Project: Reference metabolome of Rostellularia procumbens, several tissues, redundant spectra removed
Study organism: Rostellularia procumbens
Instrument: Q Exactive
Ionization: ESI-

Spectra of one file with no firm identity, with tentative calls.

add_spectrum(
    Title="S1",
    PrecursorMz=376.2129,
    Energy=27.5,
    peaks=[(59.0139,16,"C2H3O2-"),(61.9883,100),(87.0088,4,"C3H3O3-"),(193.0850,9),(231.1005,5),(259.1700,5,"C17H23O2- (C4H7NO3 lost)"),(262.1192,7),(309.2071,5,"C18H29O4- (C3HNO lost)"),(331.1873,6)]
)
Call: Best ion formula, uncertain: C21H30NO5-. Estimated probability 0.82.

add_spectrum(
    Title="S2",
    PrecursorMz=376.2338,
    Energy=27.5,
    peaks=[(59.0139,18,"C2H3O2-"),(61.9883,100),(193.0841,3),(215.1042,5),(233.1155,50),(276.1095,9,"C11H18NO7- (C7H16 lost)"),(333.2054,3)]
)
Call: Best ion formula, uncertain: C18H34NO7-. Estimated probability 0.81.

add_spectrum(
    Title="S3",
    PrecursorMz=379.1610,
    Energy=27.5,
    peaks=[(57.0346,3),(59.0138,100,"C2H3O2-"),(71.0138,56,"C3H3O2-"),(73.0294,27,"C3H5O2-"),(83.0140,4,"C4H3O2-"),(85.0295,18,"C4H5O2-"),(89.0244,64,"C3H5O3-"),(95.0137,5,"C5H3O2-"),(99.0088,85,"C4H3O3-"),(101.0245,29,"C4H5O3-"),(113.0245,35,"C5H5O3-"),(119.0351,15,"C4H7O4-"),(131.0351,11,"C5H7O4-"),(143.0354,4),(147.0663,30,"C6H11O4-"),(149.0455,33,"C5H9O5-"),(161.0456,20,"C6H9O5-"),(179.0557,6,"C6H11O6-"),(191.0561,34,"C7H11O6- (C9H16O4 lost)"),(233.0670,5,"C9H13O7- (C7H14O3 lost)"),(247.1180,7),(379.1620,39,"precursor")]
)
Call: [M-H]- of C16H28O10; a weak lead is 3-Methyl-3-butenyl apiosyl-(1->6)-glucoside, C=C(C)CCOC1OC(COC2OCC(O)(CO)C2O)C(O)C(O)C1O or something close to it. Estimated probability 0.50.

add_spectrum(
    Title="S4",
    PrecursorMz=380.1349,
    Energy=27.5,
    peaks=[(85.0295,14,"C4H5O2-"),(101.0244,6,"C4H5O3-"),(103.0401,9,"C4H7O3-"),(147.0663,100,"C6H11O4-"),(148.0698,4),(232.0615,7,"C12H10NO4- (C6H12O4 lost)")]
)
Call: [M-H]- of C18H23NO8; a weak lead is CCC(O)(C(=O)OCc1ccc(N2C(=O)CCC2(O)C(=O)O)cc1)C(C)O or something close to it. Estimated probability 0.51.
Chance of each structure for C18H23NO8 [M-H]-: 0.39 CCC(O)(C(=O)OCc1ccc(N2C(=O)CCC2(O)C(=O)O)cc1)C(C)O; 0.61 something else

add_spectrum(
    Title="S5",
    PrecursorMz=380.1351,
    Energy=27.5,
    peaks=[(85.0295,13,"C4H5O2-"),(101.0244,7,"C4H5O3-"),(103.0401,8,"C4H7O3-"),(147.0663,100,"C6H11O4-"),(148.0695,3),(232.0613,6,"C12H10NO4- (C6H12O4 lost)"),(380.1346,4,"precursor")]
)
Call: [M-H]- of C18H23NO8; a weak lead is CCC(O)(C(=O)OCc1ccc(N2C(=O)CCC2(O)C(=O)O)cc1)C(C)O or something close to it. Estimated probability 0.51.
Chance of each structure for C18H23NO8 [M-H]-: 0.39 CCC(O)(C(=O)OCc1ccc(N2C(=O)CCC2(O)C(=O)O)cc1)C(C)O; 0.61 something else

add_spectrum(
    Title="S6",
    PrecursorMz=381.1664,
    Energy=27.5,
    peaks=[(85.0295,15,"C4H5O2-"),(101.0245,7,"C4H5O3-"),(103.0401,10,"C4H7O3-"),(147.0663,100,"C6H11O4-"),(148.0697,4),(337.2021,4)]
)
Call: Best ion formula, uncertain: C18H25N2O7-. Estimated probability 0.65.
Chance of each structure for C18H26N2O7 [M-H]-: 0.41 CCC(O)(C(=O)OCc1ccc(NC(=O)CCC(N)C(=O)O)cc1)C(C)O; 0.59 something else

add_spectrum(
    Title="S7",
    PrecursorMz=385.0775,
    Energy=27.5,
    peaks=[(57.0345,15,"C3H5O-"),(59.0137,10,"C2H3O2- acetate or sugar cross-ring ion"),(71.0136,3),(85.0295,100,"C4H5O2-"),(129.0194,8,"C5H5O4-"),(134.0374,5),(147.0298,9,"C5H7O5-"),(191.0196,26,"C6H7O7- (piece *C(C(=O)O)C(O)C(O)C(O)C(=O)O)"),(209.0302,15,"C6H9O8- (piece *OC(C(=O)O)C(O)C(O)C(O)C(=O)O)")]
)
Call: [M-H]- of C16H18O11, probably O-Feruloylgalactaric acid, COc1cc(C=CC(=O)OC(C(=O)O)C(O)C(O)C(O)C(=O)O)ccc1O. Estimated probability 0.82.
Chance of each structure for C16H18O11 [M-H]-: 0.82 O-Feruloylgalactaric acid, COc1cc(C=CC(=O)OC(C(=O)O)C(O)C(O)C(O)C(=O)O)ccc1O; 0.18 something else

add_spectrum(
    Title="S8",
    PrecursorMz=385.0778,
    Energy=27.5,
    peaks=[(57.0345,17,"C3H5O-"),(59.0139,10,"C2H3O2- acetate or sugar cross-ring ion"),(71.0139,4),(85.0295,100,"C4H5O2-"),(129.0196,8,"C5H5O4-"),(134.0375,5),(147.0299,7,"C5H7O5-"),(191.0199,25,"C6H7O7- (piece *C(C(=O)O)C(O)C(O)C(O)C(=O)O)"),(209.0302,12,"C6H9O8- (piece *OC(C(=O)O)C(O)C(O)C(O)C(=O)O)")]
)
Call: [M-H]- of C16H18O11, probably O-Feruloylgalactaric acid, COc1cc(C=CC(=O)OC(C(=O)O)C(O)C(O)C(O)C(=O)O)ccc1O. Estimated probability 0.82.
Chance of each structure for C16H18O11 [M-H]-: 0.82 O-Feruloylgalactaric acid, COc1cc(C=CC(=O)OC(C(=O)O)C(O)C(O)C(O)C(=O)O)ccc1O; 0.18 something else

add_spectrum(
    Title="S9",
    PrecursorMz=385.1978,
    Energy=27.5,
    peaks=[(61.9883,100),(130.0873,4),(134.0372,4),(161.0245,5,"C9H5O3-"),(193.0505,31,"C10H9O4- (C8H20N2O3 lost)"),(197.1188,3),(249.1104,3),(327.2167,4),(331.1888,5,"C15H27N2O6- (C3H2O lost)")]
)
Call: Best ion formula, uncertain: C18H29N2O7-. Estimated probability 0.53.

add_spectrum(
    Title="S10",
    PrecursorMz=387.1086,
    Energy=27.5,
    peaks=[(59.0138,25,"C2H3O2-"),(69.0654,4),(71.0138,7,"C3H3O2-"),(73.0294,8,"C3H5O2-"),(85.0296,3,"C4H5O2-"),(89.0246,4,"C3H5O3-"),(91.0190,6),(96.9931,6,"C4HO3-"),(101.0244,7,"C4H5O3-"),(108.0216,3),(109.0294,5,"C6H5O2-"),(113.0244,4,"C5H5O3-"),(123.0452,10,"C7H7O2-"),(134.0374,30,"C8H6O2-•"),(145.0295,3,"C9H5O2-"),(146.0374,11,"C9H6O2-•"),(147.0452,5,"C9H7O2-"),(149.0612,3,"C9H9O2-"),(158.0375,7,"C10H6O2-•"),(159.0452,18,"C10H7O2-"),(161.0456,3,"C6H9O5-"),(161.0609,7,"C10H9O2-"),(173.0608,6,"C11H9O2-"),(178.0274,3),(193.0504,9,"C10H9O4- (C10H10O4 lost)"),(266.0588,5,"C16H10O4-•"),(267.0666,7,"C16H11O4- (C4H8O4 lost)"),(281.0821,12,"C17H13O4- (C3H6O4 lost)"),(282.0892,5,"C17H14O4-•"),(283.0966,4),(284.1054,4,"C17H16O4-•"),(295.0613,12,"C17H11O5- (C3H8O3 lost)"),(310.0847,12,"C18H14O5-•"),(325.1086,8,"C19H17O5- (CH2O3 lost)"),(369.0975,6,"C20H17O7- (H2O lost)"),(387.1087,100,"precursor")]
)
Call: [M-H]- of C20H20O8; a weak lead is COc1cc(C2C(C(=O)O)C(c3ccc(O)c(OC)c3)C2C(=O)O)ccc1O or something close to it. Estimated probability 0.50.
Chance of each structure for C20H20O8 [M-H]-: 0.22 COc1cc(C2C(C(=O)O)C(c3ccc(O)c(OC)c3)C2C(=O)O)ccc1O; 0.18 COc1cc(C2C(C(=O)O)C(C(=O)O)C2c2ccc(O)c(OC)c2)ccc1O; 0.60 something else

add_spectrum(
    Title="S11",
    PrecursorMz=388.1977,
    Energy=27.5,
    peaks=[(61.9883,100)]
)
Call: Best ion formula, uncertain: C18H30NO8-. Estimated probability 0.56.

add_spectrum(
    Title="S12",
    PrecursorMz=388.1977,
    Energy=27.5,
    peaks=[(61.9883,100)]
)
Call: Best ion formula, uncertain: C18H30NO8-. Estimated probability 0.56.

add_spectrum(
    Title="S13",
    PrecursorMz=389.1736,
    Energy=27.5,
    peaks=[(59.0137,12,"C2H3O2-"),(61.9882,16),(111.0814,13,"C7H11O-"),(197.1183,49,"C11H17O3- (C8H13ClO3 lost)"),(211.1332,13),(274.1177,5),(291.1964,10,"C18H27O3- (CH3ClO3 lost)"),(307.1924,10,"C18H27O4- (CH3ClO2 lost)"),(309.2072,69,"C18H29O4- (CHClO2 lost)"),(316.7651,4),(329.1714,25),(353.1965,100,"C19H29O6- (HCl lost)"),(354.1978,10)]
)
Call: Best ion formula, uncertain: C19H30ClO6-. Estimated probability 0.83.

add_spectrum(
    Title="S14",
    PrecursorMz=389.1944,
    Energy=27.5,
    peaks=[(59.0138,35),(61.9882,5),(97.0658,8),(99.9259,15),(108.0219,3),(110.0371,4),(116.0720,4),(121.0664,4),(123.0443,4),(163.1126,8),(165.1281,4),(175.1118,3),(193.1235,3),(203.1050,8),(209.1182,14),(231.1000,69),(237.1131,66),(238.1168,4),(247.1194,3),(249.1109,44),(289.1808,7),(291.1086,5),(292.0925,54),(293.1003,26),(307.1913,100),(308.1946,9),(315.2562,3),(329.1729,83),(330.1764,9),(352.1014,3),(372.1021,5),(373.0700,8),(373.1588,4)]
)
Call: Losses from the precursor: C2H4O2 to 329.1729. By mass alone: 163.1126 C11H15O-, 97.0658 C6H9O-, 59.0138 C2H3O2-.

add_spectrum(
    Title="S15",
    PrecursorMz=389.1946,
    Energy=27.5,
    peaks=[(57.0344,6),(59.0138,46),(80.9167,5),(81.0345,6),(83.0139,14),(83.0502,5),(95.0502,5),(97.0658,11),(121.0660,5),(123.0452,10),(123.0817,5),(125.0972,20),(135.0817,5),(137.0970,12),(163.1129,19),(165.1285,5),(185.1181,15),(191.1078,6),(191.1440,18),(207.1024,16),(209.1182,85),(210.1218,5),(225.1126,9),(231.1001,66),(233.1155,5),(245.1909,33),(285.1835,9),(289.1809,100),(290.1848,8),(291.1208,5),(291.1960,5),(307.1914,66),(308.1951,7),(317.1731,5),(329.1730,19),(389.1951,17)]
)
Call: Losses from the precursor: C2H4O2 to 329.1730. By mass alone: 165.1285 C11H17O-, 163.1129 C11H15O-, 137.0970 C9H13O-, 125.0972 C8H13O-, 123.0452 C7H7O2-, 97.0658 C6H9O-, 83.0139 C4H3O2-, 81.0345 C5H5O-, 59.0138 C2H3O2-, 57.0344 C3H5O-.

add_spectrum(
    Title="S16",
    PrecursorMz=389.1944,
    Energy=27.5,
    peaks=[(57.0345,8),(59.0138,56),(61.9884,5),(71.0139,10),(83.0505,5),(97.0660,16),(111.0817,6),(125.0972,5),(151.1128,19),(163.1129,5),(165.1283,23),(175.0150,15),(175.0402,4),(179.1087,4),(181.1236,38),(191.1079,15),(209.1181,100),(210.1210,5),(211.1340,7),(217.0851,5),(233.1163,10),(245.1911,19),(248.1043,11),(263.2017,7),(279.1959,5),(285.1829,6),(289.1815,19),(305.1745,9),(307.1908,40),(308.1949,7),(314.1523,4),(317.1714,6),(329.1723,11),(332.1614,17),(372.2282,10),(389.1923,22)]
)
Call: By mass alone: 165.1283 C11H17O-, 163.1129 C11H15O-, 151.1128 C10H15O-, 125.0972 C8H13O-, 111.0817 C7H11O-, 97.0660 C6H9O-, 83.0505 C5H7O-, 71.0139 C3H3O2-, 59.0138 C2H3O2-, 57.0345 C3H5O-.
